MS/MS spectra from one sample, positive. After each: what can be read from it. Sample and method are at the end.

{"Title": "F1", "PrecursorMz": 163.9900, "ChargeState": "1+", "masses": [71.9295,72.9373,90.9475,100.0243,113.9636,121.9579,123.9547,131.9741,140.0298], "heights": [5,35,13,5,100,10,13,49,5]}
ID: Likely inorganic or metal-containing ion. It comes off at 306 s.

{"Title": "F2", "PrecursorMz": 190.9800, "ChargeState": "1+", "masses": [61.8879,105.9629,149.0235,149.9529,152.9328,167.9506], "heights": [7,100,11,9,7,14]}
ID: Likely inorganic or metal-containing ion. It comes off at 316 s.

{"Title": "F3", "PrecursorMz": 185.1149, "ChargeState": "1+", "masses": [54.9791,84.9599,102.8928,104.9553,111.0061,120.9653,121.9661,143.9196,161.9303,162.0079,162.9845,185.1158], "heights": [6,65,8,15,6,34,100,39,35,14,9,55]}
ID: Likely inorganic or metal-containing ion. This scan alone may not settle the call. It comes off at 379 s.

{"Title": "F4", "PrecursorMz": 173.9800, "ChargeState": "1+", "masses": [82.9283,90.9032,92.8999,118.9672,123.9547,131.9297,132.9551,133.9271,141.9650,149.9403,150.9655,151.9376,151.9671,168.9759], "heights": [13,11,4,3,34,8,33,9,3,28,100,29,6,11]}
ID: Likely inorganic or metal-containing ion. It comes off at 390 s.

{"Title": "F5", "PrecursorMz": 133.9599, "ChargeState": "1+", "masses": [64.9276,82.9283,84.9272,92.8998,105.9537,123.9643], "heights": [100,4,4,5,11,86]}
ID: Likely inorganic or metal-containing ion. It comes off at 424 s.

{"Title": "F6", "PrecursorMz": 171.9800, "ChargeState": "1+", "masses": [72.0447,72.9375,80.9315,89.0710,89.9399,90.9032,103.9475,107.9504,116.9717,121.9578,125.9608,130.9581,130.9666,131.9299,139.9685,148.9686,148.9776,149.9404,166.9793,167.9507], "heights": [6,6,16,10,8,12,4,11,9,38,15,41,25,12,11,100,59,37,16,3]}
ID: Likely inorganic or metal-containing ion. It comes off at 427 s.

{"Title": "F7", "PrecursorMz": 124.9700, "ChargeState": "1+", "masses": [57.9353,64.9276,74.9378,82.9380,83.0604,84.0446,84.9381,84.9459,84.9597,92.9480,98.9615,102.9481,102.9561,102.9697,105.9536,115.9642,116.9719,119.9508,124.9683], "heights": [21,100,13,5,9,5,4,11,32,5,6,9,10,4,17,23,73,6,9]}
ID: Likely inorganic or metal-containing ion. It comes off at 487 s.

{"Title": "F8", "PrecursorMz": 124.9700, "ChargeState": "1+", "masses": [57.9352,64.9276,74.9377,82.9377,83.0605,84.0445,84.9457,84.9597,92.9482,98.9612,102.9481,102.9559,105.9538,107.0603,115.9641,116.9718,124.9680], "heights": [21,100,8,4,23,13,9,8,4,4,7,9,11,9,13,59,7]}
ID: Likely inorganic or metal-containing ion. It comes off at 524 s.

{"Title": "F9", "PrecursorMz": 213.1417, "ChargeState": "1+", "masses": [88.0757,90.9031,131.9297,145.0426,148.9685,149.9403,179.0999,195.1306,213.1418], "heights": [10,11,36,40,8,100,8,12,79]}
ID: Mass differences fit H2O to 195.1306. No formula scored well. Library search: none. It comes off at 545 s.

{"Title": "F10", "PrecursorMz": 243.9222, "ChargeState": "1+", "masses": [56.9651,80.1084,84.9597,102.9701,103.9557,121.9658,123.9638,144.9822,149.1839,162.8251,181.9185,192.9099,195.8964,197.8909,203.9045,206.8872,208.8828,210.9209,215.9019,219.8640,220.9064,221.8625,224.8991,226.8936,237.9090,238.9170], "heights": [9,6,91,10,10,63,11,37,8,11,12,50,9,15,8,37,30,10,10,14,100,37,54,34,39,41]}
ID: Likely inorganic or metal-containing ion. It comes off at 720 s.

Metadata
MS platform: Q Exactive
Study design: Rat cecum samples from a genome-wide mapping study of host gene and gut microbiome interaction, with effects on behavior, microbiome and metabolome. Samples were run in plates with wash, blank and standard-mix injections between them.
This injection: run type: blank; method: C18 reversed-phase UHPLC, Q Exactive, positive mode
Dataset: SEED - Rat Cecum
